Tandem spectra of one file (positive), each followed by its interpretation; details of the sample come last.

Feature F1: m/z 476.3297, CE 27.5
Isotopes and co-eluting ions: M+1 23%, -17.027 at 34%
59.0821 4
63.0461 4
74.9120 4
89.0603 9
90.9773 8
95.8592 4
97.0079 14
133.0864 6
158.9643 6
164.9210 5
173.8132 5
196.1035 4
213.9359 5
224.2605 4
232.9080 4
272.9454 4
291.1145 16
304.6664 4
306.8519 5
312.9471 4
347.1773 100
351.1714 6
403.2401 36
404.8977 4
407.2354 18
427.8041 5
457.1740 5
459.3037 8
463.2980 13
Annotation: [M+NH4]+ of C28H43O3P; best candidate, uncertain: bis(2,4-ditert-butylphenyl) hydrogen phosphite, CC(C)(C)c1ccc(OP(O)Oc2ccc(C(C)(C)C)cc2C(C)(C)C)c(C(C)(C)C)c1. Likely class: Benzene and substituted derivatives. This scan alone may not settle the call. tR 9.1 min.
Possible structures for C28H43O3P [M+NH4]+ (probability): bis(2,4-ditert-butylphenyl) hydrogen phosphite, CC(C)(C)c1ccc(OP(O)Oc2ccc(C(C)(C)C)cc2C(C)(C)C)c(C(C)(C)C)c1 0.52; none of these 0.48
Assigned peaks: m/z 291.1145 C16H20O3P+; m/z 347.1773 C20H28O3P+; m/z 403.2401 C24H36O3P+ (loss of C4H11N); m/z 459.3037 C28H44O3P+ (loss of NH3)

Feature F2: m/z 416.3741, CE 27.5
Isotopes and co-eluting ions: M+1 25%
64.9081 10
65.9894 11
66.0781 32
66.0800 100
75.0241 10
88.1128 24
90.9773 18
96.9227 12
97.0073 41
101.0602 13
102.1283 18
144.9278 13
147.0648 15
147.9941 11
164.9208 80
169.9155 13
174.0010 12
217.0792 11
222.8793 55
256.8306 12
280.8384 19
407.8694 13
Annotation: Best ion formula, uncertain: C24H50NO4+. Some main peaks are unassigned, so the spectrum may be mixed. tR 9.1 min.

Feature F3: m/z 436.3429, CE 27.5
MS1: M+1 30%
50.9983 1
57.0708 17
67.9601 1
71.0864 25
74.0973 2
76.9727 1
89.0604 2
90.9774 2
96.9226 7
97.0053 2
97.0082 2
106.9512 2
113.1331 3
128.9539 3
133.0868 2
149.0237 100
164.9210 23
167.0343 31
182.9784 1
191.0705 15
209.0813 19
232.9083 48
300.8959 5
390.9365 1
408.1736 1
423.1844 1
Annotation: Tentatively Diisononyl phthalate, CC(C)CCCCCCOC(=O)c1ccccc1C(=O)OCCCCCCC(C)C or a related isomer (C26H42O4, [M+NH4]+). Likely class: Benzene and substituted derivatives. tR 9.1 min.
Possible structures for C26H42O4 [M+NH4]+ (probability): Diisononyl phthalate, CC(C)CCCCCCOC(=O)c1ccccc1C(=O)OCCCCCCC(C)C 0.27; 3-O-pentadecyl 1-O-propyl benzene-1,3-dicarboxylate, CCCCCCCCCCCCCCCOC(=O)c1cccc(C(=O)OCCC)c1 0.03; Dinonyl phthalate, CCCCCCCCCOC(=O)c1ccccc1C(=O)OCCCCCCCCC 0.03; Octyl decyl phthalate, CCCCCCCCCCOC(=O)c1ccccc1C(=O)OCCCCCCCC 0.03; none of these 0.64
Assigned peaks: m/z 57.0708 C4H9+; m/z 71.0864 C5H11+; m/z 149.0237 C8H5O3+; m/z 167.0343 C8H7O4+; m/z 191.0705 C11H11O3+; m/z 209.0813 C11H13O4+

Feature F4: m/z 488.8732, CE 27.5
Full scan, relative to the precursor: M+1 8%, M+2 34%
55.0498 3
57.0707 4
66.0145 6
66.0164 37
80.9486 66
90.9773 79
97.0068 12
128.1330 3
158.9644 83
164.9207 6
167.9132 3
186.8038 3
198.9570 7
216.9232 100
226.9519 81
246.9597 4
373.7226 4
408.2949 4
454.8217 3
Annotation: Likely inorganic or metal-containing ion. tR 9.1 min.

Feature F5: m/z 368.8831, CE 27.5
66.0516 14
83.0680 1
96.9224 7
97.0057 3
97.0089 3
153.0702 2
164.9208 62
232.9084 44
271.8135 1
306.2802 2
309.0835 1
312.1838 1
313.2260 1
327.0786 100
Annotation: Likely inorganic or metal-containing ion. The spectrum may be mixed. tR 9.1 min.

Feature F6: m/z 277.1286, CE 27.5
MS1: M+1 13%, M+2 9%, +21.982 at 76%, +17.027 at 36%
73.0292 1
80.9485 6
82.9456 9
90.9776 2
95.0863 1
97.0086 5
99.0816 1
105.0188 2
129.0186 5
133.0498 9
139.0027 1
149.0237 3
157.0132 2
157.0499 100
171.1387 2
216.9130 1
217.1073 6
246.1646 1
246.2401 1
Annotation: [M+H]+ of C12H20O7, probably Triethyl citrate, CCOC(=O)CC(O)(CC(=O)OCC)C(=O)OCC. Likely class: Carboxylic acids and derivatives. tR 9.2 min.
Possible structures for C12H20O7 [M+H]+ (probability): Triethyl citrate, CCOC(=O)CC(O)(CC(=O)OCC)C(=O)OCC 0.88; none of these 0.12
Assigned peaks: m/z 129.0186 C5H5O4+; m/z 133.0498 C5H9O4+; m/z 157.0499 C7H9O4+; m/z 217.1073 C10H17O5+ (loss of C2H4O2)

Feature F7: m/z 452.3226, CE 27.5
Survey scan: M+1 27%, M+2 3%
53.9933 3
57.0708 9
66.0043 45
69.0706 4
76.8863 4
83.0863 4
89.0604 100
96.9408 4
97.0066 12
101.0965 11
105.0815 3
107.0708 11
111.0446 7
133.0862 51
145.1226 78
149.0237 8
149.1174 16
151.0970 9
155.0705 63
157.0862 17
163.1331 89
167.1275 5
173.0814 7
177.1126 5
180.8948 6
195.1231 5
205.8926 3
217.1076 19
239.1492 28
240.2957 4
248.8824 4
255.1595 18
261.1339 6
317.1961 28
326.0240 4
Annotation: [M+NH4]+ of C22H42O8, probably Bis[2-(2-butoxyethoxy)ethyl] hexandioate, CCCCOCCOCCOC(=O)CCCCC(=O)OCCOCCOCCCC. tR 9.2 min.
Possible structures for C22H42O8 [M+NH4]+ (probability): Bis[2-(2-butoxyethoxy)ethyl] hexandioate, CCCCOCCOCCOC(=O)CCCCC(=O)OCCOCCOCCCC 0.71; none of these 0.29
Assigned peaks: m/z 57.0708 C4H9+; m/z 69.0706 C5H9+; m/z 89.0604 C4H9O2+; m/z 101.0965 C6H13O+; m/z 107.0708 C4H11O3+; m/z 111.0446 C6H7O2+; m/z 133.0862 C6H13O3+; m/z 145.1226 C8H17O2+; m/z 149.0237 C8H5O3+; m/z 149.1174 C7H17O3+; m/z 151.0970 C6H15O4+; m/z 155.0705 C8H11O3+; m/z 157.0862 C8H13O3+; m/z 163.1331 C8H19O3+; m/z 173.0814 C8H13O4+; m/z 177.1126 C8H17O4+; m/z 195.1231 C8H19O5+; m/z 217.1076 C10H17O5+; m/z 239.1492 C10H23O6+

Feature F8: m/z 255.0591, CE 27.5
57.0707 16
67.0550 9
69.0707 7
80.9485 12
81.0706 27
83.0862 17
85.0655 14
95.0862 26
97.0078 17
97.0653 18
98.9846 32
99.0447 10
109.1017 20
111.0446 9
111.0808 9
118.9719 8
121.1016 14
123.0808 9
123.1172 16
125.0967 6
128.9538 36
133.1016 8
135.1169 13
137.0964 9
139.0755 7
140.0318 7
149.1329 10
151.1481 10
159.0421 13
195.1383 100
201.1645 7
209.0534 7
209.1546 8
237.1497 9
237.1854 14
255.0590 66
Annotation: By mass alone: 99.0447 C5H7O2+. No confident formula. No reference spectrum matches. The spectrum may be mixed. tR 9.2 min.

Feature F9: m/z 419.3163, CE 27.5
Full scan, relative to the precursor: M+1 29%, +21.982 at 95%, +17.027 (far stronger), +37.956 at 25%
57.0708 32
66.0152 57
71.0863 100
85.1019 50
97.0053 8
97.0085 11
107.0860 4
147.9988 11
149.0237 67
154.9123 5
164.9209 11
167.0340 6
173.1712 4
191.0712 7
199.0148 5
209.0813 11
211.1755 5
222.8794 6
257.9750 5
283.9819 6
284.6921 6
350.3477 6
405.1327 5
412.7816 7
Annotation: Best ion formula, uncertain: C26H43O4+. This ion alone may not settle the call. tR 9.2 min.
Assigned peaks: m/z 57.0708 C4H9+; m/z 71.0863 C5H11+; m/z 85.1019 C6H13+; m/z 107.0860 C8H11+; m/z 149.0237 C8H5O3+; m/z 167.0340 C8H7O4+; m/z 191.0712 C11H11O3+; m/z 209.0813 C11H13O4+

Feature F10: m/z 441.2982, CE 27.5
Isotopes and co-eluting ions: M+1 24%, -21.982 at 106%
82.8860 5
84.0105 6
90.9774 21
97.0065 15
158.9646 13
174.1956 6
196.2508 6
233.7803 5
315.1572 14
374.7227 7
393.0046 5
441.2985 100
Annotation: Ion formula C26H42NaO4+; adduct and structure open. tR 9.2 min.

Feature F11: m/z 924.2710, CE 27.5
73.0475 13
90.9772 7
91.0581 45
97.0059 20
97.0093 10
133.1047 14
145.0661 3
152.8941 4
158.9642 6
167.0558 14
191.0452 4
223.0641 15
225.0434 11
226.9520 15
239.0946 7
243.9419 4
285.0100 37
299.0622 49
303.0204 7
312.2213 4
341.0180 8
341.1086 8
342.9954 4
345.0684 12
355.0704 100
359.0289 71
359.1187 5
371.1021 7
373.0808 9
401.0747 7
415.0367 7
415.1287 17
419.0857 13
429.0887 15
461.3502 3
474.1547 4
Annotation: Likely siloxane background ion. tR 9.2 min.

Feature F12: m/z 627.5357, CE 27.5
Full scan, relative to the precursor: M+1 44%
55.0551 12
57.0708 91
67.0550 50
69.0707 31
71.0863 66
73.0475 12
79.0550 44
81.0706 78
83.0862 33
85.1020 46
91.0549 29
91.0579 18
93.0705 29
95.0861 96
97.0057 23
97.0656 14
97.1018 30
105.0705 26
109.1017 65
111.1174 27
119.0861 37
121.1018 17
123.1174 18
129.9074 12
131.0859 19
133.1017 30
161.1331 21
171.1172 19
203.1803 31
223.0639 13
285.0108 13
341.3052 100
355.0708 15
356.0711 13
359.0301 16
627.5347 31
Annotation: Best ion formula, uncertain: C41H71O4+. tR 9.3 min.
Assigned peaks: m/z 55.0551 C4H7+; m/z 57.0708 C4H9+; m/z 67.0550 C5H7+; m/z 69.0707 C5H9+; m/z 71.0863 C5H11+; m/z 79.0550 C6H7+; m/z 81.0706 C6H9+; m/z 83.0862 C6H11+; m/z 85.1020 C6H13+; m/z 91.0549 C7H7+; m/z 93.0705 C7H9+; m/z 95.0861 C7H11+; m/z 97.0656 C6H9O+; m/z 97.1018 C7H13+; m/z 105.0705 C8H9+; m/z 109.1017 C8H13+; m/z 111.1174 C8H15+; m/z 119.0861 C9H11+; m/z 121.1018 C9H13+; m/z 123.1174 C9H15+; m/z 131.0859 C10H11+; m/z 133.1017 C10H13+; m/z 161.1331 C12H17+; m/z 171.1172 C13H15+; m/z 203.1803 C15H23+; m/z 341.3052 C21H41O3+; m/z 627.5347 precursor

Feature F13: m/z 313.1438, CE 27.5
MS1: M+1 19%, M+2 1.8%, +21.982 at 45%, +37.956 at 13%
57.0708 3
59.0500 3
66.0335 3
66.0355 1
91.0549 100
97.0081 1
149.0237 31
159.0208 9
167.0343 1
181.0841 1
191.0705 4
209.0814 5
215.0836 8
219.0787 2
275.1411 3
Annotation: Likely Benzyl butyl phthalate, CCCCOC(=O)c1ccccc1C(=O)OCc1ccccc1 or a close isomer (C19H20O4, [M+H]+). Likely class: Benzene and substituted derivatives. tR 9.3 min.
Possible structures for C19H20O4 [M+H]+ (probability): Benzyl butyl phthalate, CCCCOC(=O)c1ccccc1C(=O)OCc1ccccc1 0.83; none of these 0.17
Assigned peaks: m/z 91.0549 C7H7+; m/z 149.0237 C8H5O3+; m/z 191.0705 C11H11O3+; m/z 209.0814 C11H13O4+

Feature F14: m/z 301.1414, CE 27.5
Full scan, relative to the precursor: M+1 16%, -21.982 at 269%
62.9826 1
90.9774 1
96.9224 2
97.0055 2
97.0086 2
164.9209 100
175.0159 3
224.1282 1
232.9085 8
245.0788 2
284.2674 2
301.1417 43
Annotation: Ion formula C16H22NaO4+; adduct and structure open. This ion alone may not settle the call. Some main peaks are unassigned, so the spectrum may be mixed. tR 9.3 min.

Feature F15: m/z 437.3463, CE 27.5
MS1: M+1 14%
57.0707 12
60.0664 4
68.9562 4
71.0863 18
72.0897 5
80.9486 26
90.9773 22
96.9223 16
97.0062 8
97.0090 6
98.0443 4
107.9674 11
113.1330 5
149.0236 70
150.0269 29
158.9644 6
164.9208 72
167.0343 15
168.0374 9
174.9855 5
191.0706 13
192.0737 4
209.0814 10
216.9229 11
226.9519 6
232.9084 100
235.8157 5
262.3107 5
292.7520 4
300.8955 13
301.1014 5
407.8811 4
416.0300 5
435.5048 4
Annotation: Ion formula C26H46NO4+; adduct and structure open. The selected precursor is its M+1 isotope peak. tR 9.3 min.

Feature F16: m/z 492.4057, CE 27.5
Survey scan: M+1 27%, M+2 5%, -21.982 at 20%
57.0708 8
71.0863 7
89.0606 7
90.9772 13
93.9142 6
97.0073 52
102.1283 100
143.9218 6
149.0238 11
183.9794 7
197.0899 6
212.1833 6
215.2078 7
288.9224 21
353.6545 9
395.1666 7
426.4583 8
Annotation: Best ion formula, uncertain: C30H54NO4+. Likely class: Benzene and substituted derivatives. tR 9.3 min.
Assigned peaks: m/z 57.0708 C4H9+; m/z 71.0863 C5H11+; m/z 149.0238 C8H5O3+

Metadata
Organism or sample type: Homo sapiens
MS platform: Thermo Q Exactive Orbitrap
This injection: strain: TERT-hWA; treatment: adipogenic differentiation cocktail; extract: ACN phase; time: day 0; method: ACN phase; reversed phase C18; positive mode; material: Adipocyte spheroids
Dataset: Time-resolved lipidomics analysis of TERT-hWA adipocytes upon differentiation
